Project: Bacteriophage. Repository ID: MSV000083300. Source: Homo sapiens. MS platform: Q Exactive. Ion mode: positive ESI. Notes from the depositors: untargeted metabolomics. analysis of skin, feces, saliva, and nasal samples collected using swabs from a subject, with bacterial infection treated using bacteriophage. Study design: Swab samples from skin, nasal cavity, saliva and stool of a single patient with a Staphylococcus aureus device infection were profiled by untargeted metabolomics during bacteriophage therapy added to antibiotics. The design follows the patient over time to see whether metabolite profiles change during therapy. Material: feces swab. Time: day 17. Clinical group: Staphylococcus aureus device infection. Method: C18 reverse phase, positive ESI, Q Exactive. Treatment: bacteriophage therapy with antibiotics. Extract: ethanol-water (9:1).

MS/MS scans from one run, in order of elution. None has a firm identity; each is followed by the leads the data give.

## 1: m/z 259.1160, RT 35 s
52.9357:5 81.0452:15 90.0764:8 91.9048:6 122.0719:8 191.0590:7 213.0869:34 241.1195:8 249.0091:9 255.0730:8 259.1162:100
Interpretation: Small ions: 122.0719 C6H8N3+, 81.0452 C4H5N2+. No formula scored well. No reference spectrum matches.

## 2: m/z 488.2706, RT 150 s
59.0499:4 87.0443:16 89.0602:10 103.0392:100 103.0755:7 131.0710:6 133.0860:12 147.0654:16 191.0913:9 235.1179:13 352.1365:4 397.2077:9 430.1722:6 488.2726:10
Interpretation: C20H42NO12+; most likely C20H38O12 as [M+NH4]+. No structure assigned. Likely class: Carboxylic acids and derivatives.
Annotated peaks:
  488.2726 precursor
  397.2077 C17H33O10+ loss of C3H9NO2
  235.1179 C10H19O6+
  191.0913 C8H15O5+
  147.0654 C6H11O4+
  133.0860 C6H13O3+
  131.0710 C6H11O3+
  103.0755 C5H11O2+
  103.0392 C4H7O3+
  89.0602 C4H9O2+
  87.0443 C4H7O2+
  59.0499 C3H7O+
Possible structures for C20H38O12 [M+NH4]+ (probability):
  0.15 CCOC(=O)COCCOCCOCCOCCOCCOCCOCCOCC(=O)O (in silico)
  0.13 COC(=O)CCOCCOCCOCCOCCOCCOCCOCCOCC(=O)O
  0.04 COC(=O)COCCOCCOCCOCCOCCOCCOCCOCC(=O)OC
  0.03 CC(=O)OCCOCCOCCOCCOCCOCCOCCOCCOCC(=O)O
  0.65 not listed

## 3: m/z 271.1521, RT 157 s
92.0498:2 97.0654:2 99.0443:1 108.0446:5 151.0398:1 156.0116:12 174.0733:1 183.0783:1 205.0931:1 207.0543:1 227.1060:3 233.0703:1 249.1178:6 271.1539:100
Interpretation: Small ions: 108.0446 C6H6NO+, 92.0498 C6H6N+. No formula scored well. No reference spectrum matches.

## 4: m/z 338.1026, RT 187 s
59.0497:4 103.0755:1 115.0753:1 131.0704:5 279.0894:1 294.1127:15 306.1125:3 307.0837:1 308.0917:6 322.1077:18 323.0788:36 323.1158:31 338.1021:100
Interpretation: Tentative composition C19H16NO5+.
Annotated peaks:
  338.1021 precursor
  323.0788 C18H13NO5+•
  308.0917 C18H14NO4+ loss of CH2O
  294.1127 C18H16NO3+ loss of CO2
  59.0497 C3H7O+

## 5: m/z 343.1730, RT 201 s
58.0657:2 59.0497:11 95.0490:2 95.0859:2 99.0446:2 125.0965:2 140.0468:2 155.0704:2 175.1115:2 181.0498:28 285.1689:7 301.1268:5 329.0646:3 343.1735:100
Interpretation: Mass differences fit C3H6 to 301.1268. Small ions: 125.0965 C8H13O+, 99.0446 C5H7O2+, 95.0859 C7H11+, 95.0490 C6H7O+, 59.0497 C3H7O+, 58.0657 C3H8N+. Ranked ion formulas (unconfirmed): C15H28NaO7+, score 0.26. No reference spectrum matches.

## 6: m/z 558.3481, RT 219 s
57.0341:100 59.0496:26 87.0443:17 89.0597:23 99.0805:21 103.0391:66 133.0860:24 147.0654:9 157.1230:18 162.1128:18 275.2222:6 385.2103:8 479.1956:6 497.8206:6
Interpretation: Tentative composition C25H52NO12+.
Annotated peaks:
  275.2222 C15H31O4+
  162.1128 C7H16NO3+
  157.1230 C9H17O2+
  147.0654 C6H11O4+
  133.0860 C6H13O3+
  103.0391 C4H7O3+
  99.0805 C6H11O+
  89.0597 C4H9O2+
  87.0443 C4H7O2+
  59.0496 C3H7O+
  57.0341 C3H5O+

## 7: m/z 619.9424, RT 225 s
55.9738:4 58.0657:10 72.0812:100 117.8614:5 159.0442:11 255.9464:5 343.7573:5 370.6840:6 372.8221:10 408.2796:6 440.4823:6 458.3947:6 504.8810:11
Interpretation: Small ions: 72.0812 C4H10N+, 58.0657 C3H8N+. No formula scored well. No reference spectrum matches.

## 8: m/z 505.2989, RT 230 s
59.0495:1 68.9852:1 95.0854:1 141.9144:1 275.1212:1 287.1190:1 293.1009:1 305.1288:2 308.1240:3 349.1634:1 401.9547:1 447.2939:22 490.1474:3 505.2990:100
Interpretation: C23H46NaO10+; most likely C23H46O10 as [M+Na]+. No structure assigned. Another ion of the same compound would help confirm this.
Annotated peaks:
  505.2990 precursor
  447.2939 C21H44NaO8+ loss of C2H2O2
  95.0854 C7H11+
  59.0495 C3H7O+

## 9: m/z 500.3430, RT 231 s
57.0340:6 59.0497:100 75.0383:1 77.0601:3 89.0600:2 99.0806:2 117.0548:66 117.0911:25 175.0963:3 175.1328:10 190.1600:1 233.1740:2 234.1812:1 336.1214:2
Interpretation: C23H50NO10+; most likely C23H46O10 as [M+NH4]+. No structure assigned.
Annotated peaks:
  175.1328 C9H19O3+
  117.0911 C6H13O2+
  117.0548 C5H9O3+
  59.0497 C3H7O+
  57.0340 C3H5O+
Possible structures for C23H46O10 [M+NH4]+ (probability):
  0.14 CC(O)COC(C)COC(C)COC(C)COC(C)COC(C)COC(C)COCC(=O)O (in silico)
  0.04 CC(CO)OCC(C)OCC(C)OCC(C)OCC(C)OCC(C)OCC(C)OCC(=O)O (in silico)
  0.82 not listed

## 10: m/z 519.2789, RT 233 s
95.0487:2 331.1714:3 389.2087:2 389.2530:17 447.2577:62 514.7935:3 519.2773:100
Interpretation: Tentative composition C23H44NaO11+.
Annotated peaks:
  519.2773 precursor
  447.2577 C20H40NaO9+ loss of C3H4O2
  389.2530 C20H37O7+

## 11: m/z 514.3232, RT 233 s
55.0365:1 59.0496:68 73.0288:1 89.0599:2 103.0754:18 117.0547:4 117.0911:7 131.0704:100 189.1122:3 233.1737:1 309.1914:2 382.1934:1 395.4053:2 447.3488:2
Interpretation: C23H48NO11+; most likely C23H44O11 as [M+NH4]+. No structure assigned.
Annotated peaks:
  131.0704 C6H11O3+
  117.0911 C6H13O2+
  117.0547 C5H9O3+
  103.0754 C5H11O2+
  59.0496 C3H7O+

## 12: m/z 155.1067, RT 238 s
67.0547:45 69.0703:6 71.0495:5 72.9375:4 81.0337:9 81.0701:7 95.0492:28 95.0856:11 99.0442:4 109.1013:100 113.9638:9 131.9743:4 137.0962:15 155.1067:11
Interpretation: C9H15O2+; most likely C9H14O2 as [M+H]+. No structure assigned. A better scan would help confirm this.
Annotated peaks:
  155.1067 precursor
  137.0962 C9H13O+ loss of H2O
  109.1013 C8H13+ loss of CH2O2
  99.0442 C5H7O2+ loss of C4H8
  95.0856 C7H11+ loss of C2H4O2
  95.0492 C6H7O+ loss of C3H8O
  81.0701 C6H9+ loss of C3H6O2
  81.0337 C5H5O+ loss of C4H10O
  71.0495 C4H7O+ loss of C5H8O
  69.0703 C5H9+ loss of C4H6O2
  67.0547 C5H7+ loss of C4H8O2
Possible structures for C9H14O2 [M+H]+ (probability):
  0.19 5-pent-1-enyloxolan-2-one, CCCC=CC1CCC(=O)O1
  0.81 not listed

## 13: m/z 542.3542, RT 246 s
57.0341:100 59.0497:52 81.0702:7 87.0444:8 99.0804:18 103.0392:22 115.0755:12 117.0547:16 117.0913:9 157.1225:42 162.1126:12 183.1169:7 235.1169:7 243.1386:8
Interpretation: C25H52NO11+; most likely C25H48O11 as [M+NH4]+. No structure assigned. A better scan would help confirm this.
Annotated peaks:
  243.1386 C16H19O2+
  235.1169 C10H19O6+
  183.1169 C14H15+
  162.1126 C7H16NO3+
  157.1225 C9H17O2+
  117.0913 C6H13O2+
  117.0547 C5H9O3+
  115.0755 C6H11O2+
  103.0392 C4H7O3+
  99.0804 C6H11O+
  87.0444 C4H7O2+
  81.0702 C6H9+
  59.0497 C3H7O+
  57.0341 C3H5O+
Possible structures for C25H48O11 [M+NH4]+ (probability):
  0.12 O=C(O)CCCCCCCCCC(=O)OCCOCCOCCOCCOCCOCCOCCO (in silico)
  0.88 not listed

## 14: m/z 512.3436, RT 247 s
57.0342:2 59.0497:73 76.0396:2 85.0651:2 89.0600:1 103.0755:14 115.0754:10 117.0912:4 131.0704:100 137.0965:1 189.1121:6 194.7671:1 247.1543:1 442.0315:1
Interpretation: Tentative composition C24H50NO10+.
Annotated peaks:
  189.1121 C9H17O4+
  131.0704 C6H11O3+
  117.0912 C6H13O2+
  115.0754 C6H11O2+
  103.0755 C5H11O2+
  59.0497 C3H7O+

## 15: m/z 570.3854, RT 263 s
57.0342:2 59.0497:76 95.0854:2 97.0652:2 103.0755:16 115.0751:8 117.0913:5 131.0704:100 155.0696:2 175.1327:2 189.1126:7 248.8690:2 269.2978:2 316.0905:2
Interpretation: Tentative composition C27H56NO11+.
Annotated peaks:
  189.1126 C9H17O4+
  131.0704 C6H11O3+
  117.0913 C6H13O2+
  115.0751 C6H11O2+
  103.0755 C5H11O2+
  59.0497 C3H7O+
